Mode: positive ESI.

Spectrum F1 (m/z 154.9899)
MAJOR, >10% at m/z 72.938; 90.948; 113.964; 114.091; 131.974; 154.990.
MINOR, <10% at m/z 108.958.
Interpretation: Likely inorganic or metal-containing ion. Eluted at 1314 s.

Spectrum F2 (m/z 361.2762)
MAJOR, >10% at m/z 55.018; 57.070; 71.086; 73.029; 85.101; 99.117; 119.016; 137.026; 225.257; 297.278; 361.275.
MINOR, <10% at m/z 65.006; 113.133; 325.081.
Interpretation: Likely formula C20H40O3S ([M+H]+, ion C20H41O3S+). Eluted at 1251 s.
Assigned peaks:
361.275 = C20H41O3S+ (precursor)
297.278 = C19H37O2+ loss of CH4OS
225.257 = C16H33+
137.026 = C4H9O3S+
119.016 = C4H7O2S+
113.133 = C8H17+
99.117 = C7H15+
85.101 = C6H13+
73.029 = C3H5O2+
71.086 = C5H11+
65.006 = CH5OS+
57.070 = C4H9+
55.018 = C3H3O+

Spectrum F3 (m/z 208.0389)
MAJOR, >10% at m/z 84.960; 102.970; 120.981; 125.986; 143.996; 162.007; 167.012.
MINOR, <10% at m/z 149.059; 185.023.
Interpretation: Probably not a sample metabolite as such: calcium adduct ion, CaC7H10N3O2+. Eluted at 1318 s.

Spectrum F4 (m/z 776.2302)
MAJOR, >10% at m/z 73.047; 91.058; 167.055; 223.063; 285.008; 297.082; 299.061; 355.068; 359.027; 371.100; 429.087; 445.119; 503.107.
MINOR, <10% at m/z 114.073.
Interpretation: Likely siloxane background ion. Eluted at 1273 s.

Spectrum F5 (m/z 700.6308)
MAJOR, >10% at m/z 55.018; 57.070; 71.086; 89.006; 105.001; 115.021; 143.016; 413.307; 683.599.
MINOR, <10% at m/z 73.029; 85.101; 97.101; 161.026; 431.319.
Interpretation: By mass alone: 85.101 C6H13+, 73.029 C3H5O2+, 71.086 C5H11+. Eluted at 1262 s.

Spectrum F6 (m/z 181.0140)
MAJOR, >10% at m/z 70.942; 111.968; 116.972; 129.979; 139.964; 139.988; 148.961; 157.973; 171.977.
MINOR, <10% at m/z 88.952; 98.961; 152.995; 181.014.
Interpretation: Likely inorganic or metal-containing ion. Eluted at 1324 s.

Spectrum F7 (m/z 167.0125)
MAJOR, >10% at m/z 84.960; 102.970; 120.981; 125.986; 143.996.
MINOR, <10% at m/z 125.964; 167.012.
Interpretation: Likely inorganic or metal-containing ion. Eluted at 1317 s.

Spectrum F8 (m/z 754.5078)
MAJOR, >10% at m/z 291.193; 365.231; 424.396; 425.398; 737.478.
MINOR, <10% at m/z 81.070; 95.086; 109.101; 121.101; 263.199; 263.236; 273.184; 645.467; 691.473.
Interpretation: Likely formula C41H68O11 ([M+NH4]+, ion C41H72NO11+). Eluted at 1246 s.
Assigned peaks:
425.398 = C27H53O3+
365.231 = C21H33O5+
273.184 = C18H25O2+
263.236 = C18H31O+
263.199 = C17H27O2+
121.101 = C9H13+
109.101 = C8H13+
95.086 = C7H11+
81.070 = C6H9+

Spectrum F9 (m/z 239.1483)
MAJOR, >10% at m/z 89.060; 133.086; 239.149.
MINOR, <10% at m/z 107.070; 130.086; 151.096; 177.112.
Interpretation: Likely pentaethylene glycol, OCCOCCOCCOCCOCCO (C10H22O6, [M+H]+). Likely class: Organooxygen compounds. Eluted at 1310 s.
Candidates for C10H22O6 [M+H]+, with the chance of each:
pentaethylene glycol, OCCOCCOCCOCCOCCO (0.90)
other (0.10)
Assigned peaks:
239.149 = C10H23O6+ (precursor)
177.112 = C8H17O4+ loss of C2H6O2
151.096 = C6H15O4+ loss of C4H8O2
133.086 = C6H13O3+
89.060 = C4H9O2+

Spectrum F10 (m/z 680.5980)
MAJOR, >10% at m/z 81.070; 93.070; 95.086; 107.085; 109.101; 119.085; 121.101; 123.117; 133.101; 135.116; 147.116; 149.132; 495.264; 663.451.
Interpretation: Ion formula probably C45H78NO3+. This scan alone may not settle the call. Eluted at 1291 s.
Assigned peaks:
149.132 = C11H17+
147.116 = C11H15+
135.116 = C10H15+
133.101 = C10H13+
123.117 = C9H15+
121.101 = C9H13+
119.085 = C9H11+
109.101 = C8H13+
107.085 = C8H11+
95.086 = C7H11+
93.070 = C7H9+
81.070 = C6H9+

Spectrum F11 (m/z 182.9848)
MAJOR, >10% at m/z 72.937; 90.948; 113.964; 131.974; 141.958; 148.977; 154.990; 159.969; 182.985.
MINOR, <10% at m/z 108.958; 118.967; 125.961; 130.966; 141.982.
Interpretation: Likely inorganic or metal-containing ion. Eluted at 1292 s.

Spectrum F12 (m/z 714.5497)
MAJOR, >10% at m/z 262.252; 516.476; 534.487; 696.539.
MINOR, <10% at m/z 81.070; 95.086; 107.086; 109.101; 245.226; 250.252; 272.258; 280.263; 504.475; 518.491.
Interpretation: Likely formula C40H75NO9 ([M+H]+, ion C40H76NO9+). Eluted at 1304 s.
Assigned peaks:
696.539 = C40H74NO8+ loss of H2O
534.487 = C34H64NO3+
516.476 = C34H62NO2+
280.263 = C18H34NO+
272.258 = C16H34NO2+
262.252 = C18H32N+
250.252 = C17H32N+
245.226 = C18H29+
109.101 = C8H13+
107.086 = C8H11+
95.086 = C7H11+
81.070 = C6H9+

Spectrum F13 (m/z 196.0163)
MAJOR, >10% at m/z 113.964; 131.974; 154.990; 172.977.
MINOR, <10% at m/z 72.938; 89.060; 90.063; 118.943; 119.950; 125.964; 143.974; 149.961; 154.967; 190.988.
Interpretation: Likely inorganic or metal-containing ion. Eluted at 1332 s.

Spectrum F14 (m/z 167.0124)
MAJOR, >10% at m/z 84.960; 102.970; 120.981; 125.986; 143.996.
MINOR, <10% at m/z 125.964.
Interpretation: Likely inorganic or metal-containing ion. Eluted at 1350 s.

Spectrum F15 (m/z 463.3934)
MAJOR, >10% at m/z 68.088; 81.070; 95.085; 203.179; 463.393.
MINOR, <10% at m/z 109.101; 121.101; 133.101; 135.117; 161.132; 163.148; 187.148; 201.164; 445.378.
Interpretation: By mass alone: 163.148 C12H19+, 161.132 C12H17+, 135.117 C10H15+, 133.101 C10H13+, 121.101 C9H13+, 109.101 C8H13+, 95.085 C7H11+, 81.070 C6H9+. Eluted at 1299 s.

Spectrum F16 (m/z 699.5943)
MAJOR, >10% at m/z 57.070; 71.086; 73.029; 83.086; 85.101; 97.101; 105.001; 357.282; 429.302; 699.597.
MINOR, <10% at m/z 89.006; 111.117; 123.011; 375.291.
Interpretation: Likely formula C42H82O5S ([M+H]+, ion C42H83O5S+). Eluted at 1285 s.
Candidates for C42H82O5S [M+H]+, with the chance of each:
octadecyl 3-(3-octadecoxy-3-oxopropyl)sulfinylpropanoate, CCCCCCCCCCCCCCCCCCOC(=O)CCS(=O)CCC(=O)OCCCCCCCCCCCCCCCCCC (0.30)
CC(C)CCCCCCCCCCCCCCCOC(=O)CC[S+]([O-])CCC(=O)OCCCCCCCCCCCCCCCC(C)C (in silico) (0.03)
other (0.67)
Assigned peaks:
699.597 = C42H83O5S+ (precursor)
429.302 = C24H45O4S+
375.291 = C21H43O3S+
357.282 = C21H41O2S+
123.011 = C3H7O3S+
111.117 = C8H15+
105.001 = C3H5O2S+
97.101 = C7H13+
89.006 = C3H5OS+
85.101 = C6H13+
83.086 = C6H11+
73.029 = C3H5O2+
71.086 = C5H11+
57.070 = C4H9+

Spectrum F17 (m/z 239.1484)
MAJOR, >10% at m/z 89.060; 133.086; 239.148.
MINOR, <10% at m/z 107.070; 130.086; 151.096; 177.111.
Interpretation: Likely pentaethylene glycol, OCCOCCOCCOCCOCCO (C10H22O6, [M+H]+). Eluted at 1274 s.
Candidates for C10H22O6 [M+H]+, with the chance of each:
pentaethylene glycol, OCCOCCOCCOCCOCCO (0.90)
other (0.10)
Assigned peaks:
239.148 = C10H23O6+ (precursor)
177.111 = C8H17O4+ loss of C2H6O2
151.096 = C6H15O4+ loss of C4H8O2
133.086 = C6H13O3+
89.060 = C4H9O2+

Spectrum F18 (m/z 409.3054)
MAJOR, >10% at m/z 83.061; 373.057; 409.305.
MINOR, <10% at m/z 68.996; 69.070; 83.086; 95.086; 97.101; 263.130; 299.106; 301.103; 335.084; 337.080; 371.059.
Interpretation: By mass alone: 97.101 C7H13+, 95.086 C7H11+, 83.086 C6H11+, 83.061 C4H7N2+, 69.070 C5H9+. Eluted at 1311 s.

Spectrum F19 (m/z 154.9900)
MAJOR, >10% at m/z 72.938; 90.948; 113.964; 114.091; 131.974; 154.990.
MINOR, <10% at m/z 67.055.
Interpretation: Likely inorganic or metal-containing ion. Eluted at 1257 s.

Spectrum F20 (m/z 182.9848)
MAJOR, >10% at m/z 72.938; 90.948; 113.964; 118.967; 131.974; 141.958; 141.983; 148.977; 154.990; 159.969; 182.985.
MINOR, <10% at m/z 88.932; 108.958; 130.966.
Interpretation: Likely inorganic or metal-containing ion. Eluted at 1315 s.

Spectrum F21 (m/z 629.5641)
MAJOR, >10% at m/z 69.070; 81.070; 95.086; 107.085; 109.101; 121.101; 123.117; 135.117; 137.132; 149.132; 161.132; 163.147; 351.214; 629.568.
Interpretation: Ranked ion formulas (unconfirmed): C45H73O+ (87% of fragment height). The first would be C45H72O as [M+H]+. If C45H73O+: fragment formulas: 163.147 C12H19+, 161.132 C12H17+, 149.132 C11H17+, 137.132 C10H17+, 135.117 C10H15+, 123.117 C9H15+, 121.101 C9H13+, 109.101 C8H13+, 107.085 C8H11+, 95.086 C7H11+, 81.070 C6H9+, 69.070 C5H9+. Eluted at 1267 s.

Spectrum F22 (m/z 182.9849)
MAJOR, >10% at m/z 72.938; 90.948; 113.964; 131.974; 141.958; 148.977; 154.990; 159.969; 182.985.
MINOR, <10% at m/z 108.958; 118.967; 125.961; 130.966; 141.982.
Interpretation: Likely inorganic or metal-containing ion. Eluted at 1255 s.

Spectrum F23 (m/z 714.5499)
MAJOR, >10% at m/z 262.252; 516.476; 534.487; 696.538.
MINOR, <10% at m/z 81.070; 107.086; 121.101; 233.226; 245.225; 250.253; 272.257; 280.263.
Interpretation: Likely formula C40H75NO9 ([M+H]+, ion C40H76NO9+). Eluted at 1263 s.
Assigned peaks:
696.538 = C40H74NO8+ loss of H2O
534.487 = C34H64NO3+
516.476 = C34H62NO2+
280.263 = C18H34NO+
272.257 = C16H34NO2+
262.252 = C18H32N+
250.253 = C17H32N+
121.101 = C9H13+

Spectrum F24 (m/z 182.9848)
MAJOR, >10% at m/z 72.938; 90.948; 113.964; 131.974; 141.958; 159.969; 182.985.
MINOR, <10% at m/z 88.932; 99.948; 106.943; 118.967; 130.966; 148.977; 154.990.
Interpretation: Likely inorganic or metal-containing ion. Eluted at 1338 s.

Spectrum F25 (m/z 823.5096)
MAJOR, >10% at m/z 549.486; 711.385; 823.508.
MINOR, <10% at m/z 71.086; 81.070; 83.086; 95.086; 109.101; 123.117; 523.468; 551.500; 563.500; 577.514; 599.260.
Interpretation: By mass alone: 123.117 C9H15+, 109.101 C8H13+, 95.086 C7H11+, 83.086 C6H11+, 81.070 C6H9+, 71.086 C5H11+. Eluted at 1296 s.

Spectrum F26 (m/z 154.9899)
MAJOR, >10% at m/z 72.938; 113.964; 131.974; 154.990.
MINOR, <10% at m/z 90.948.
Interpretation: Likely inorganic or metal-containing ion. Eluted at 1336 s.

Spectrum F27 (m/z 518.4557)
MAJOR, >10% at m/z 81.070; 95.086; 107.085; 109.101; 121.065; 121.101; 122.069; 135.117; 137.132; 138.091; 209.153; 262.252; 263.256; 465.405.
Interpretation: Ion formula probably C33H60NO3+. Eluted at 1268 s.
Assigned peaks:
262.252 = C18H32N+
209.153 = C13H21O2+
138.091 = C8H12NO+
137.132 = C10H17+
135.117 = C10H15+
121.101 = C9H13+
121.065 = C8H9O+
109.101 = C8H13+
107.085 = C8H11+
95.086 = C7H11+
81.070 = C6H9+

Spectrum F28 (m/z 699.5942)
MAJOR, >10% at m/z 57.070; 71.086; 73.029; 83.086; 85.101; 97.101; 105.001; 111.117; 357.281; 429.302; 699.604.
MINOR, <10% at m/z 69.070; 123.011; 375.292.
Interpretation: Likely formula C42H82O5S ([M+H]+, ion C42H83O5S+). Eluted at 1264 s.
Candidates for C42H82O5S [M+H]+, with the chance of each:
octadecyl 3-(3-octadecoxy-3-oxopropyl)sulfinylpropanoate, CCCCCCCCCCCCCCCCCCOC(=O)CCS(=O)CCC(=O)OCCCCCCCCCCCCCCCCCC (0.26)
other (0.74)
Assigned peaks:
429.302 = C24H45O4S+
375.292 = C21H43O3S+
357.281 = C21H41O2S+
123.011 = C3H7O3S+
111.117 = C8H15+
105.001 = C3H5O2S+
97.101 = C7H13+
85.101 = C6H13+
83.086 = C6H11+
73.029 = C3H5O2+
71.086 = C5H11+
69.070 = C5H9+
57.070 = C4H9+

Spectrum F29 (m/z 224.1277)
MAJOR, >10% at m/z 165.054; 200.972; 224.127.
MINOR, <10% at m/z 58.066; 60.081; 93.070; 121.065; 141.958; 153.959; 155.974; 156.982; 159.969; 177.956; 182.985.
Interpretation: Ion formula probably C12H18NO3+. Eluted at 1309 s.
Assigned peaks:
224.127 = C12H18NO3+ (precursor)
165.054 = C9H9O3+ loss of C3H9N
121.065 = C8H9O+
93.070 = C7H9+
60.081 = C3H10N+
58.066 = C3H8N+

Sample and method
Organism or sample type: Solanum
MS platform: Q Exactive Plus
Preparation in this study: Herbarium plant material extracted; LC-MS/MS on Q Exactive Plus in positive mode.
Study design: Herbarium leaf specimens from 15 Solanum species were profiled by untargeted LC-MS/MS. The design is a survey of species chemistry, with no treatment groups.
Method: positive mode, Q Exactive Plus
Material: herbarium plant specimen
Study: RFA Herbarium Solanum samples 2018
Keywords: Solanum, Herbarium
